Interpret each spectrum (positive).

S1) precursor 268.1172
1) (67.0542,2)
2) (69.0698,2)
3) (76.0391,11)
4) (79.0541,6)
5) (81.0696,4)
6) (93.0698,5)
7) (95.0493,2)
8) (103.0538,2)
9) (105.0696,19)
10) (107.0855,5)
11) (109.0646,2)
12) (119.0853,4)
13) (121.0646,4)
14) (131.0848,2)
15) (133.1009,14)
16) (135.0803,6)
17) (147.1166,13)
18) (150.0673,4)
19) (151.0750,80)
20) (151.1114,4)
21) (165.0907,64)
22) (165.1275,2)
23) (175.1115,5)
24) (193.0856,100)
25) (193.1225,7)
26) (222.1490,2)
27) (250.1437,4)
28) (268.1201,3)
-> [M+H]+ of C13H17NO5, probably 2-[3-(3,5-dimethoxyphenyl)propanoylamino]acetic acid, COc1cc(CCC(=O)NCC(=O)O)cc(OC)c1. Class: Carboxylic acids and derivatives. Elutes at 4.6 min.
Peak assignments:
- 268.1201 C13H18NO5+ precursor
- 193.1225 C12H17O2+ (loss of CHNO3)
- 193.0856 C11H13O3+ from *C(=O)CCc1cc(OC)cc(OC)c1
- 175.1115 C12H15O+ (loss of CH3NO4)
- 165.0907 C10H13O2+ from *CCc1cc(OC)cc(OC)c1
- 151.1114 C10H15O+ (loss of C3H3NO4)
- 151.0750 C9H11O2+ from *Cc1cc(OC)cc(OC)c1
- 147.1166 C11H15+ (loss of C2H3NO5)
- 135.0803 C9H11O+ (loss of C4H7NO4)
- 133.1009 C10H13+ (loss of C3H5NO5)
- 119.0853 C9H11+ (loss of C4H7NO5)
- 107.0855 C8H11+ (loss of C5H7NO5)
- 105.0696 C8H9+ (loss of C5H9NO5)
- 93.0698 C7H9+ (loss of C6H9NO5)
- 79.0541 C6H7+ (loss of C7H11NO5)
- 76.0391 C2H6NO2+ (loss of C11H12O3)
Chance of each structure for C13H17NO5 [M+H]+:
- 2-[3-(3,5-dimethoxyphenyl)propanoylamino]acetic acid, COc1cc(CCC(=O)NCC(=O)O)cc(OC)c1 0.71
- not listed 0.29

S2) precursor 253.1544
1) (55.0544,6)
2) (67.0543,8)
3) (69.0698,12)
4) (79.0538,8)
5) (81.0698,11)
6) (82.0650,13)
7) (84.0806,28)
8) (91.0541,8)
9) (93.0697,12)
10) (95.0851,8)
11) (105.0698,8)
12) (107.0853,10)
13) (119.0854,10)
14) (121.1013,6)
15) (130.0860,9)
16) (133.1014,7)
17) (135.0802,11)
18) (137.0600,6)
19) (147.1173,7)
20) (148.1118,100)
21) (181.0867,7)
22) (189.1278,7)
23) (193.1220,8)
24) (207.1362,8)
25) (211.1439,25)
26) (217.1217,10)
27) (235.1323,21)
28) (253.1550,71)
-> Candidate ion formulas, none certain: C13H21N2O3+ 0.30. Losses from the precursor: C2H2O to 211.1439. Fragments with one fitting formula: 148.1118 C10H14N+, 137.0600 C8H9O2+, 135.0802 C9H11O+, 133.1014 C10H13+, 130.0860 C6H12NO2+, 121.1013 C9H13+, 119.0854 C9H11+, 107.0853 C8H11+, 105.0698 C8H9+, 95.0851 C7H11+, 93.0697 C7H9+, 91.0541 C7H7+, 84.0806 C5H10N+, 82.0650 C5H8N+, 81.0698 C6H9+, 79.0538 C6H7+, 69.0698 C5H9+, 67.0543 C5H7+, 55.0544 C4H7+. Elutes at 4.6 min.

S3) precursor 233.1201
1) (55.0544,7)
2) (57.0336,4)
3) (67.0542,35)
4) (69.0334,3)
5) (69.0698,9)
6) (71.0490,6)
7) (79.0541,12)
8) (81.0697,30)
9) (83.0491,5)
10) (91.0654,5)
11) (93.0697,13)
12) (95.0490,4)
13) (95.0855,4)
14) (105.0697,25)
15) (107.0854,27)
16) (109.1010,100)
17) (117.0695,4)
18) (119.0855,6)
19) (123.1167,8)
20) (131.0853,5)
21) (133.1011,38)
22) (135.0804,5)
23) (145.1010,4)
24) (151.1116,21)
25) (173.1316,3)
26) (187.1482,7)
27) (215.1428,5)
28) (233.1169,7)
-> Candidate ion formulas, none certain: C11H21O3S+ 0.78. Under C11H21O3S+: fragments: 151.1116 C10H15O+, 145.1010 C11H13+, 135.0804 C9H11O+, 133.1011 C10H13+, 131.0853 C10H11+, 123.1167 C9H15+, 119.0855 C9H11+, 117.0695 C9H9+, 109.1010 C8H13+, 107.0854 C8H11+, 105.0697 C8H9+, 95.0855 C7H11+, 95.0490 C6H7O+, 93.0697 C7H9+, 83.0491 C5H7O+, 81.0697 C6H9+, 79.0541 C6H7+, 71.0490 C4H7O+, 69.0698 C5H9+, 67.0542 C5H7+, 57.0336 C3H5O+, 55.0544 C4H7+. Elutes at 5.0 min.

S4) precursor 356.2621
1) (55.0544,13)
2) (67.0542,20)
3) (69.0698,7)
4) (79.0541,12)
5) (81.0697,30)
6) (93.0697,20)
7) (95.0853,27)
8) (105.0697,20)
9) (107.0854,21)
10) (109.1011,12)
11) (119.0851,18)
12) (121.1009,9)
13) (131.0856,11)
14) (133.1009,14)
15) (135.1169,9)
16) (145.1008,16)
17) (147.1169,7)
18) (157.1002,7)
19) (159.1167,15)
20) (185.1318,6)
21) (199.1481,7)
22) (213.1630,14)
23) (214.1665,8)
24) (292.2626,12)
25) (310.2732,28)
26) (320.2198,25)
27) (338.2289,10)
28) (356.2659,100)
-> Candidate ion formulas, none certain: C20H38NO2S+ 0.17. Fragments with one fitting formula: 147.1169 C11H15+, 145.1008 C11H13+, 135.1169 C10H15+, 133.1009 C10H13+, 131.0856 C10H11+, 121.1009 C9H13+, 119.0851 C9H11+, 109.1011 C8H13+, 107.0854 C8H11+, 105.0697 C8H9+, 95.0853 C7H11+, 93.0697 C7H9+, 81.0697 C6H9+, 79.0541 C6H7+, 69.0698 C5H9+, 67.0542 C5H7+, 55.0544 C4H7+. Elutes at 5.6 min.

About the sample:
Sample origin: Mus musculus
Instrument: Q Exactive
Genotype: wild type
Material: feces
Extract: 70% methanol
Data set: BAAT knockout mouse metabolome
